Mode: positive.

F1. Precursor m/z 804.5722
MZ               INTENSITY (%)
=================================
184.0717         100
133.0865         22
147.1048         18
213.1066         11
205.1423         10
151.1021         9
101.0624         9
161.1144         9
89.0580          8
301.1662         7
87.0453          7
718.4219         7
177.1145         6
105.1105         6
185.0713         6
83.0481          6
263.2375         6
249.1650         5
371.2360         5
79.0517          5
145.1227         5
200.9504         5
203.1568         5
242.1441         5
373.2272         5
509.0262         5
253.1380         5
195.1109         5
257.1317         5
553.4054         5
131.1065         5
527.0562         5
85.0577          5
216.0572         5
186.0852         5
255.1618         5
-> Ion formula probably C43H83NO10P+. This scan alone may not settle the call. Elutes at 9.2 min.

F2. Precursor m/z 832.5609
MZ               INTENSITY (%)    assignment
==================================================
184.0729         100
177.1094         13
777.4669         12
191.1272         12               C9H19O4+
235.1556         9                C11H23O5+
117.0917         9                C6H13O2+
812.5565         9
171.1164         8                C13H15+
378.9148         7
653.4819         7
101.0622         7
139.0699         7
185.0720         7
199.0908         7
205.1472         7
312.0966         7
298.1284         7                C14H20NO6+
830.5486         6
829.5364         6
251.1274         6                C14H19O4+
832.5731         6                C44H83NO11P+ (precursor)
123.1192         6
226.9498         6
262.9344         6
271.1528         6                C14H23O5+
679.4072         6
147.1036         5
209.1360         5
155.1034         5
89.0554          5
301.2172         5                C20H29O2+
155.0660         5
279.1525         5
745.8908         5
133.0838         5
201.1504         5                C11H21O3+
-> Ion formula probably C44H83NO11P+. Elutes at 9.1 min.
Structure candidates for C44H82NO11P [M+H]+, most likely first: p-isopgf2-pc, CCCCCCCCCCCCCCCC(=O)OCC(COP(=O)([O-])OCC[N+](C)(C)C)OC(=O)CCCC=CCC1C(O)CC(O)C1C=CC(O)CCCCC 0.22; CCCCCCCCCCCCCCCCOCC(COP(=O)([O-])OCC[N+](C)(C)C)OC(=O)CCCC=CCC1C2CC(OO2)C1C=CC(CCCCC)OO 0.03; none of these 0.75

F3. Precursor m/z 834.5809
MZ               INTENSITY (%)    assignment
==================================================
184.0720         100
653.4766         21
133.0831         19
777.4667         17
147.1012         9                C7H15O3+
177.1095         8
217.1419         8
159.1354         7
778.4781         7
191.1228         7
205.1399         7
692.4609         7
184.0476         6
249.1513         6
445.2867         5
158.9676         5
192.1334         5
187.1102         5
441.2258         5
525.3168         5                C25H50O9P+
226.9513         5
372.2429         5
654.4753         4
150.0221         4
329.1964         4                C17H29O6+
491.2837         4
101.0977         4
103.0772         4
153.0467         4
215.1492         4
779.4771         4
263.1842         4                C13H27O5+
297.1856         4                C20H25O2+
173.1055         4
261.1681         4                C13H25O5+
581.3489         4                C28H54O10P+
-> Ion formula probably C44H85NO11P+. Elutes at 9.3 min.

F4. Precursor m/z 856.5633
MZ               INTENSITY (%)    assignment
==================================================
184.0735         100
185.0764         23
133.0889         16               C9H11N+•
178.1177         13
191.1243         10
299.1807         9                C23H23+
209.0747         8
101.0563         7
158.9510         7
535.3680         7                C31H51O7+
226.9484         6
678.4824         6
753.4667         6                C41H70O10P+
333.1801         6
856.5541         6
89.0607          6
147.0987         6
673.5042         6
151.0365         6
334.8573         5
446.7454         5
514.9039         5
280.2074         5                C20H26N+
593.3495         5
813.5495         5
409.2120         5                C22H34O5P+
227.1324         5
161.1231         5
407.2888         5
117.0812         5
213.1076         5
677.4526         5                C39H66O7P+
375.2376         5                C19H35O7+
448.5262         5
-> C46H83NO11P+; most likely C46H82NO11P as [M+H]+. No structure assigned. Elutes at 9.1 min.

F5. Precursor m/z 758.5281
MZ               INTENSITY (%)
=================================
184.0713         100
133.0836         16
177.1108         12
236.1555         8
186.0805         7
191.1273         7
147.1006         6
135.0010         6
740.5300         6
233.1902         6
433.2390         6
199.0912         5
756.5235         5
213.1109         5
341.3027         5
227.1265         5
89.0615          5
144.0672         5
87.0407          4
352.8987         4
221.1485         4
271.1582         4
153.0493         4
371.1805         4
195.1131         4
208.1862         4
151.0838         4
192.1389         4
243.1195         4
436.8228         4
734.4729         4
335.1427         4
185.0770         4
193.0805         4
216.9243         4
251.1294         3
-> Ion formula probably C41H77NO9P+. This scan alone may not settle the call. Elutes at 9.4 min.

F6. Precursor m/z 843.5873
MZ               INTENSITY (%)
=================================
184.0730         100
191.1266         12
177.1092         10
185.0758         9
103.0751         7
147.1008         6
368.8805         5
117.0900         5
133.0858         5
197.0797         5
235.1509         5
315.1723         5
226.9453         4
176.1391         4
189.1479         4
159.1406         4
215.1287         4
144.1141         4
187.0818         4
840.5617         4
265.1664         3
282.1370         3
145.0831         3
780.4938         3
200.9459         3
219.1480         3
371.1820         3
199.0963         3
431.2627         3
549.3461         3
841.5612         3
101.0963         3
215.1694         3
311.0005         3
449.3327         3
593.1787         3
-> Ion formula probably C46H85NO10P+. What was isolated is the M+1 isotope of that ion. Elutes at 9.3 min.

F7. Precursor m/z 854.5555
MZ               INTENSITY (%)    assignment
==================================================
184.0748         100
133.0851         19
103.0772         13
177.1094         12
147.1002         11
226.9499         9
203.1605         8
337.2230         8
134.0888         7
145.1239         7
797.4759         7
239.1291         7                C13H19O4+
673.5272         7                C40H75NaO4P+
336.9264         6
840.5674         6
117.0892         6
157.1044         6
574.8766         5
121.0600         5
205.1387         5
377.2576         5
473.7206         5
483.2072         5
175.0402         5                C10H7O3+
688.3423         5
231.2032         5
187.1395         5
90.0679          5
320.9982         5
572.9288         5
577.3572         5
99.0784          4
157.0222         4
135.0977         4
404.3627         4
514.8908         4
-> Ion formula probably C48H82NNaO8P+. This scan alone may not settle the call. Elutes at 9.3 min.

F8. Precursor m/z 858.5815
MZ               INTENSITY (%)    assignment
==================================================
184.0737         100
858.5755         13
133.0825         11
856.5886         10
177.1121         8
677.4711         7
802.4720         6
801.4706         6
257.1453         6
854.5530         6
840.5724         5                C46H83NO10P+
283.1847         5
336.9369         5
185.0740         5
184.0367         5                C4H11NO5P+
160.1414         4
408.2445         4
124.9926         4
267.1729         4
341.3113         4
378.8499         4
294.9101         4
103.0744         4
191.1385         4
385.3028         4
662.2088         4
203.1645         3
661.4616         3
145.1237         3
255.1650         3
586.9649         3
339.2817         3
-> C46H85NO11P+; most likely C46H84NO11P as [M+H]+. No structure assigned. Elutes at 9.1 min.

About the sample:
Source: Mus musculus
MS platform: maXis 4G
Extract: methanol-water (7:3)
Treatment: vehicle
Material: blood
Data set: Bile acids gavage experiment
MassIVE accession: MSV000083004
